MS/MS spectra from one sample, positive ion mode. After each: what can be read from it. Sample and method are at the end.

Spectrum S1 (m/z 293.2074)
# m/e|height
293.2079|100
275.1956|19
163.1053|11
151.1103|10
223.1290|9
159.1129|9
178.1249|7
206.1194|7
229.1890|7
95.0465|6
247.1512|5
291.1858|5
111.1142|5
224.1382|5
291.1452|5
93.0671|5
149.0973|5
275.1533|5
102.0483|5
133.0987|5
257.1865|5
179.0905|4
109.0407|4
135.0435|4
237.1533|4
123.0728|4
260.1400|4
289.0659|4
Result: Best ion formula, uncertain: C18H29O3+. This scan alone may not settle the call. Retention 218 s.

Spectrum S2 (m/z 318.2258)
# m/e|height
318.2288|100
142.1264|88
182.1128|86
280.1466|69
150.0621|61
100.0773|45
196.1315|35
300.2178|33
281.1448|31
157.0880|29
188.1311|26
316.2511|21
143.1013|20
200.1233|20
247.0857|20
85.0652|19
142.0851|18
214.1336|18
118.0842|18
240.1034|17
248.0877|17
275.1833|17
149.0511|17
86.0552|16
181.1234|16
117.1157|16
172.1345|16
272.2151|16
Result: Losses from the precursor: H2O to 300.2178. Fragments with one fitting formula: 100.0773 C5H10NO+. No formula scored well. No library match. Retention 213 s.

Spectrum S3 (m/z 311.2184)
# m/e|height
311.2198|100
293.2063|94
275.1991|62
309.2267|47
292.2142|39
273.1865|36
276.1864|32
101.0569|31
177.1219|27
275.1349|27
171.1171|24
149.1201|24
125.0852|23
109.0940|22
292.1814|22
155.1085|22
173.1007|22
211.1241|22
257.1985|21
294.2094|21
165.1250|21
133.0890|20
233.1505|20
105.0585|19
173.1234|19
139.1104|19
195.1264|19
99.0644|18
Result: The ion is C18H31O4+. This scan alone may not settle the call. Much of the strong signal is not assigned to this ion. Retention 216 s.

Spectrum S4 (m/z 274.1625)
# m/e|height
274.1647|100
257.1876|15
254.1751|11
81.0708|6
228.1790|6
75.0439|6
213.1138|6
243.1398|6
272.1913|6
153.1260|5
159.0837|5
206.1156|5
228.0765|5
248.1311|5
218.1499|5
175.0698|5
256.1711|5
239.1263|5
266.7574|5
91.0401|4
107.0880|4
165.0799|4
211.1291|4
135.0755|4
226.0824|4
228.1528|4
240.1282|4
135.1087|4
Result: Losses from the precursor: H2O + NH3 to 239.1263. Fragments with one fitting formula: 81.0708 C6H9+, 75.0439 C3H7O2+. No formula scored well. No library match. Retention 215 s.

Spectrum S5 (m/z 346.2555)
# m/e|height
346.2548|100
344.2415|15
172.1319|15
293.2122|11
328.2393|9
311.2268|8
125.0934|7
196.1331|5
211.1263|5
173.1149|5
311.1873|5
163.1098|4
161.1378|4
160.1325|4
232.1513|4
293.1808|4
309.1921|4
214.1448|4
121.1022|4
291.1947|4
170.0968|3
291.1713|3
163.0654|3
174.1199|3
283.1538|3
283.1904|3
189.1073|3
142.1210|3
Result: Best ion formula, uncertain: C18H36NO5+. This ion alone may not settle the call. Retention 218 s.

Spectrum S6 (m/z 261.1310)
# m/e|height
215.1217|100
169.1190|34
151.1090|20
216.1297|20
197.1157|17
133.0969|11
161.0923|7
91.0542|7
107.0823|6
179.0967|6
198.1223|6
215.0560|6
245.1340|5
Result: Best ion formula, uncertain: C12H21O6+. This scan alone may not settle the call. Retention 214 s.

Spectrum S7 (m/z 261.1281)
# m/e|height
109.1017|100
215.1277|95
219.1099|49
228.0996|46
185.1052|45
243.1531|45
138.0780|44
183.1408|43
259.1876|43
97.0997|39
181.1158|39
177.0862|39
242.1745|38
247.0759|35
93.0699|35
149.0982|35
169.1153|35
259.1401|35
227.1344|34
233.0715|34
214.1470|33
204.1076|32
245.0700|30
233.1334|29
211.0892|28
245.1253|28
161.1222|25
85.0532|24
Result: Losses from the precursor: CO to 233.1334. Fragments with one fitting formula: 109.1017 C8H13+, 97.0997 C7H13+. No formula scored well. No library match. Retention 216 s.

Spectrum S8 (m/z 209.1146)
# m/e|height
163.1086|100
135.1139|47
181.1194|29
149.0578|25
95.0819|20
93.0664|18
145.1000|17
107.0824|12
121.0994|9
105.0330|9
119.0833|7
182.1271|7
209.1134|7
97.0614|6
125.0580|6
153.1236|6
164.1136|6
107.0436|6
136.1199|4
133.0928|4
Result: The ion is C12H17O3+. This scan alone may not settle the call. Retention 220 s.

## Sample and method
Sample origin: Homo sapiens
Acquired on: maXis
Method: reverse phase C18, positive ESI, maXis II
Extract: 80% methanol
Treatment: decomposition of donor body outdoors
Clinical group: deceased
Material: skin swab
Study: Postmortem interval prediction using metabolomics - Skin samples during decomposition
